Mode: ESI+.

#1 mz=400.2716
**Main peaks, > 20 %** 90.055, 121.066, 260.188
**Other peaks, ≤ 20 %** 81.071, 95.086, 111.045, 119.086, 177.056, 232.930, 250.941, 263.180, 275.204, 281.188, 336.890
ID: Ion formula probably C21H38NO6+. A better scan would help confirm this. Confidence 0.70. tR 195 s.
Peaks: m/z 81.071 C6H9+ | m/z 90.055 C3H8NO2+ | m/z 95.086 C7H11+ | m/z 111.045 C6H7O2+ | m/z 119.086 C9H11+ | m/z 177.056 C10H9O3+ | m/z 281.188 C20H25O+

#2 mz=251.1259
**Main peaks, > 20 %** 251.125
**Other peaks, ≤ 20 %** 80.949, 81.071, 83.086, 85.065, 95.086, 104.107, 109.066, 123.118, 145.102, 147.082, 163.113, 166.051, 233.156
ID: The ion is C12H20NaO4+. Another ion of the same compound would help confirm this. tR 199 s.

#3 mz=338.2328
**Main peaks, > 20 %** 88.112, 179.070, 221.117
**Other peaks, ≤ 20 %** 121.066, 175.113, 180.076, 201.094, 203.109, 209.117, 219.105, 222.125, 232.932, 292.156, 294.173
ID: Ion formula probably C19H32NO4+. Confidence 0.75. tR 201 s.
Peaks: m/z 88.112 C5H14N+ | m/z 179.070 C10H11O3+ | m/z 221.117 C13H17O3+ | m/z 222.125 C13H18O3+•

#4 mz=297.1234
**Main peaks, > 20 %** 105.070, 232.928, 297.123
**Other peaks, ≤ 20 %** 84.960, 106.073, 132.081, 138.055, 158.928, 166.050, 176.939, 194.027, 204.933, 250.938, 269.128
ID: Ion formula probably C17H17N2O3+. Confidence 0.83. tR 204 s.
Peaks: m/z 105.070 C8H9+ | m/z 132.081 C9H10N+ | m/z 166.050 C8H8NO3+ | m/z 269.128 C16H17N2O2+ (CO lost) | m/z 297.123 C17H17N2O3+ precursor
Candidates, with the chance of each: CCc1cc(=O)oc2nc(CCc3ccccc3)[nH]c(=O)c12 as [M+H]+ 0.05 | COc1cc2c(cc1O)N=CC1CC3C=CC=CC3N1C2=O as [M+H]+ 0.04 | O=C(O)C1=CC(=CC=NCCc2ccccc2)CC(C(=O)O)N1 as [M+H-H2O]+ 0.04 | none of these 0.87

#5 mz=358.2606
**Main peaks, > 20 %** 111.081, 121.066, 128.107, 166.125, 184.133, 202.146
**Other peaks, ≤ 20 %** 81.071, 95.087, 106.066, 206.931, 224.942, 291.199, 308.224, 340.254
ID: Small ions: 111.081 C7H11O+, 106.066 C7H8N+, 95.087 C7H11+, 81.071 C6H9+. No confident formula. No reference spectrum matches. tR 196 s.

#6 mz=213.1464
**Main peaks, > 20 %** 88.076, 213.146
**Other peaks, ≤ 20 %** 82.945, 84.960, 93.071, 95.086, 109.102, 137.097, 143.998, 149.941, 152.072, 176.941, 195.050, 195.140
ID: No confident formula. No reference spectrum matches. tR 205 s.

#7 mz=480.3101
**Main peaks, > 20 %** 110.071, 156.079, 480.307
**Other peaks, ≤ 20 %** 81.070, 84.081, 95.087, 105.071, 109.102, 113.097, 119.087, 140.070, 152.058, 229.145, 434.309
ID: Small ions: 113.097 C7H13O+, 109.102 C8H13+, 105.071 C8H9+, 95.087 C7H11+, 84.081 C5H10N+, 81.070 C6H9+. No confident formula. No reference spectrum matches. tR 195 s.

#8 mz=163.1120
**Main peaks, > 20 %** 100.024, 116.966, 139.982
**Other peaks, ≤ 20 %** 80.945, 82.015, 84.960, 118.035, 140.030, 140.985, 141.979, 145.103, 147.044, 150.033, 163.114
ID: Ion formula probably C11H15O+. Much of the strong signal is not assigned to this ion. tR 202 s.

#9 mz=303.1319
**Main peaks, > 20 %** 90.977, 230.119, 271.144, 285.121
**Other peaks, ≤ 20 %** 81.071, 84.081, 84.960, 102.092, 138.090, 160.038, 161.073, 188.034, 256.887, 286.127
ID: The ion is C14H20N2NaO4+. Another ion of the same compound would help confirm this. tR 202 s.

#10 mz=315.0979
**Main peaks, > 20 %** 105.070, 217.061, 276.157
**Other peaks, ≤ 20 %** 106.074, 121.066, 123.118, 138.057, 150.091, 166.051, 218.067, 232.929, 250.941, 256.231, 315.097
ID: Small ions: 121.066 C8H9O+, 105.070 C8H9+. No confident formula. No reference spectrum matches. tR 204 s.

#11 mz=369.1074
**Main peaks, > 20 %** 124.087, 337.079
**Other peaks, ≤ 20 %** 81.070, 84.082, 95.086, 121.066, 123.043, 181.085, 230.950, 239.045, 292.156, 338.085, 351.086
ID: Small ions: 95.086 C7H11+, 84.082 C5H10N+, 81.070 C6H9+. No confident formula. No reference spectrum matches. tR 204 s.

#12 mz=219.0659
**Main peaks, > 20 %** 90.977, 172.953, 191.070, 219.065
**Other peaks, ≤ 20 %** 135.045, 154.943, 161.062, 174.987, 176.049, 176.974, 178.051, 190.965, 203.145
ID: The ion is C12H11O4+. A better scan would help confirm this. tR 197 s.

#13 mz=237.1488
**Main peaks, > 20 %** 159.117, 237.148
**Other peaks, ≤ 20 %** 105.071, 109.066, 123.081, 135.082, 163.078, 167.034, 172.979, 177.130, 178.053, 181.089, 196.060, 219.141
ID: The ion is C14H21O3+. A better scan would help confirm this. tR 198 s.

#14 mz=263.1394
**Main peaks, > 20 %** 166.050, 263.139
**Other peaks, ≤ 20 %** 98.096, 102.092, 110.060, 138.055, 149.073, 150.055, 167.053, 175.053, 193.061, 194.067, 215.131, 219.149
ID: Ion formula probably C14H19N2O3+. A better scan would help confirm this. Confidence 0.76. tR 202 s.
Peaks: m/z 98.096 C6H12N+ | m/z 110.060 C6H8NO+ | m/z 138.055 C7H8NO2+ | m/z 150.055 C8H8NO2+ | m/z 166.050 C8H8NO3+ (C6H11N lost) | m/z 193.061 C9H9N2O3+ (C5H10 lost) | m/z 219.149 C13H19N2O+ (CO2 lost) | m/z 263.139 C14H19N2O3+ precursor
Candidates for C14H18N2O3 [M+H]+, with the chance of each: Methohexital, C=CCC1(C(C)C#CCC)C(=O)NC(=O)N(C)C1=O 0.35 | none of these 0.65

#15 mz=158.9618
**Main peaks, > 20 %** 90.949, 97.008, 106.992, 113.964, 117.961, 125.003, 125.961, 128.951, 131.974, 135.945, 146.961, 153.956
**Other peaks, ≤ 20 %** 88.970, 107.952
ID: Reads as inorganic or metal-containing ion. Confidence 0.80. tR 197 s.

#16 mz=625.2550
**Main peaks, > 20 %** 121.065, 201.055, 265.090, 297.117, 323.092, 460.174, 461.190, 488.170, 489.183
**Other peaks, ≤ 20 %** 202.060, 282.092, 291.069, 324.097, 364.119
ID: Tentatively Cannabisin D, COc1cc(C2c3cc(O)c(OC)cc3C=C(C(=O)NCCc3ccc(O)cc3)C2C(=O)NCCc2ccc(O)cc2)ccc1O or a related isomer (C36H36N2O8, [M+H]+). Confidence 0.51. tR 206 s.
Peaks: m/z 121.065 C8H9O+ | m/z 201.055 C12H9O3+ | m/z 265.090 C20H11N+• | m/z 282.092 C20H12NO+ | m/z 297.117 C21H15NO+• | m/z 323.092 C19H15O5+ | m/z 364.119 C21H18NO5+ | m/z 460.174 C27H26NO6+ | m/z 488.170 C28H26NO7+ | m/z 489.183 C31H25N2O4+
Candidates for C36H36N2O8 [M+H]+, with the chance of each: Cannabisin D, COc1cc(C2c3cc(O)c(OC)cc3C=C(C(=O)NCCc3ccc(O)cc3)C2C(=O)NCCc2ccc(O)cc2)ccc1O 0.32 | COc1cc(C2c3cc(O)c(OC)cc3C(=CC(=O)NCCc3ccc(O)cc3)C2C(=O)NCCc2ccc(O)cc2)ccc1O 0.08 | Grossamide or its isomer, COc1cc(C2Oc3c(OC)cc(C=CC(=O)NCCc4ccc(O)cc4)cc3C2C(=O)NCCc2ccc(O)cc2)ccc1O 0.06 | Heliotropamide, COc1cc(C=C2C(=O)N(CCc3ccc(O)cc3)C(c3ccc(O)c(OC)c3)C2C(=O)NCCc2ccc(O)cc2)ccc1O 0.03 | COc1cc(C=C(C(=O)NCCc2ccc(O)cc2)C(=Cc2ccc(O)c(OC)c2)C(=O)NCCc2ccc(O)cc2)ccc1O 0.03 | none of these 0.48

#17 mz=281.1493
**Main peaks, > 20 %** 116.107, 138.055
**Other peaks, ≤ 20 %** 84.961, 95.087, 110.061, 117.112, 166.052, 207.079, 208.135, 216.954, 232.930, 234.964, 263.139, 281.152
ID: Likely formula C14H20N2O4 ([M+H]+, ion C14H21N2O4+). Confidence 0.86. tR 203 s.
Peaks: m/z 95.087 C7H11+ | m/z 116.107 C6H14NO+ | m/z 138.055 C7H8NO2+ | m/z 166.052 C11H6N2+• | m/z 208.135 C12H18NO2+ (C2H3NO2 lost) | m/z 263.139 C14H19N2O3+ (H2O lost) | m/z 281.152 C14H21N2O4+ precursor

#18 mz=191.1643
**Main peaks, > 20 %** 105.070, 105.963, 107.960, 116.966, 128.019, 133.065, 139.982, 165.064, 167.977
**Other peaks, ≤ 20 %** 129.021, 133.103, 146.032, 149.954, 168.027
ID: No confident formula. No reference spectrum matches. tR 206 s.

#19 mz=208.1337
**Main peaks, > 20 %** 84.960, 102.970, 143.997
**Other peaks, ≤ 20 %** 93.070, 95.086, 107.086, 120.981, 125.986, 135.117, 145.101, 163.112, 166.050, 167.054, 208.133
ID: Ion formula probably C12H18NO2+. This spectrum alone may not be enough to confirm it. Much of the strong signal is not assigned to this ion. tR 202 s.

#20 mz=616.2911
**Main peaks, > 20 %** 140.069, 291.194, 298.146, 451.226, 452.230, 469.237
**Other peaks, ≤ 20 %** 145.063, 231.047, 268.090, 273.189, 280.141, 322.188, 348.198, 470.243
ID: Ion formula probably C28H46N3O10S+. Another ion of the same compound would help confirm this. Confidence 0.51. tR 203 s.
Peaks: m/z 145.063 C8H7N3+• | m/z 268.090 C15H14N3S+ | m/z 273.189 C15H29O2S+ | m/z 280.141 C11H22NO7+ | m/z 322.188 C17H26N2O4+• | m/z 348.198 C20H30NO2S+ | m/z 469.237 C23H37N2O6S+

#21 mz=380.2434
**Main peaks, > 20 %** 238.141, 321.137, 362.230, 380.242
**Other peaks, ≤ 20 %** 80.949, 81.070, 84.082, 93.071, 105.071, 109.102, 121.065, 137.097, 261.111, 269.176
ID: The ion is C21H34NO5+. tR 208 s.

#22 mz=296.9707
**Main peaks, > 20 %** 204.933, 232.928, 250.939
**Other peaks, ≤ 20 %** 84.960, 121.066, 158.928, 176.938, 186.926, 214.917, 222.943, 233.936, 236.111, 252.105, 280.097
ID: Reads as inorganic or metal-containing ion. Confidence 0.80. tR 196 s.

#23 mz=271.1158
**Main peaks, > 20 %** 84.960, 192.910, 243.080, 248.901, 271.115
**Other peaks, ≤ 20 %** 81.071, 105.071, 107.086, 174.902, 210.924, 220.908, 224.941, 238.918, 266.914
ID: Reads as inorganic or metal-containing ion. Confidence 0.80. tR 196 s.

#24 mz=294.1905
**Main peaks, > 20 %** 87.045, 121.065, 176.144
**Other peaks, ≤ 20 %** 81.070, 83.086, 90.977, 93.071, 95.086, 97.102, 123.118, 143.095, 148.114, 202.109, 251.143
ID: Ranked ion formulas (unconfirmed): C13H28NO6+, score 0.62; C17H28NOS+, score 0.10. If C13H28NO6+: assigned ions: 176.144 C12H18N+, 121.065 C8H9O+, 97.102 C7H13+, 95.086 C7H11+, 93.071 C7H9+, 87.045 C4H7O2+, 83.086 C6H11+, 81.070 C6H9+. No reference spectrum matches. tR 197 s.

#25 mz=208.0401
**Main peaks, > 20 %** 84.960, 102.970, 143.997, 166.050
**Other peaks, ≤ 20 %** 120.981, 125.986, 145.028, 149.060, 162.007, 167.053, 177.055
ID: Probably not a sample metabolite as such: calcium adduct ion, CaC7H10N3O2+. A better scan would help confirm this. Confidence 0.77. tR 206 s.

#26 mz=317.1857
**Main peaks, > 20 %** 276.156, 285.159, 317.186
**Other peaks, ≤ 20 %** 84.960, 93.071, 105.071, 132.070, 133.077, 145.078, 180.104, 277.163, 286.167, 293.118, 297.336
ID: Ion formula probably C18H25N2O3+. tR 207 s.

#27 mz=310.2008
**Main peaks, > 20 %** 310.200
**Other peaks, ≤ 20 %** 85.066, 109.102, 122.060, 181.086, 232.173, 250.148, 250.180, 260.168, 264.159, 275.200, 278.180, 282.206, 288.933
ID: Ion formula probably C17H28NO4+. Confidence 0.78. tR 199 s.
Peaks: m/z 85.066 C5H9O+ | m/z 109.102 C8H13+ | m/z 122.060 C7H8NO+ | m/z 181.086 C10H13O3+ | m/z 250.180 C15H24NO2+ (C2H4O2 lost) | m/z 264.159 C15H22NO3+ (C2H6O lost) | m/z 282.206 C16H28NO3+ (CO lost) | m/z 310.200 C17H28NO4+ precursor

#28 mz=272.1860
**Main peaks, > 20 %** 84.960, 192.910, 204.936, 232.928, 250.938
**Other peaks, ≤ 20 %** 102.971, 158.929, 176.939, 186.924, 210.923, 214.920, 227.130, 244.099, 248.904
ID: Reads as inorganic or metal-containing ion. Confidence 0.80. tR 201 s.

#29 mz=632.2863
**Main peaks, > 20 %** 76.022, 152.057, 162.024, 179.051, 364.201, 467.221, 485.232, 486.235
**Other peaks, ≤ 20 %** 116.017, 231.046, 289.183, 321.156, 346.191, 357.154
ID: Likely formula C28H45N3O11S ([M+H]+, ion C28H46N3O11S+). Likely class: Carboxylic acids and derivatives. A better scan would help confirm this. Confidence 0.79. tR 199 s.
Peaks: m/z 76.022 C2H6NS+ | m/z 116.017 C4H6NOS+ | m/z 162.024 C8H6N2S+• | m/z 179.051 C8H9N3S+• | m/z 289.183 C15H29O3S+ | m/z 321.156 C14H25O8+ | m/z 346.191 C22H24N3O+ | m/z 357.154 C17H25O8+ | m/z 485.232 C23H37N2O7S+

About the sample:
Source: Zea mays
Instrument: Q-Exactive
Preparation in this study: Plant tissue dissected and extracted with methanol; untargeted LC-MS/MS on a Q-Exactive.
Treatment: untreated control
Extract: methanol
Material: corn plant tissue
Project: Corn-Bacillus Interaction V
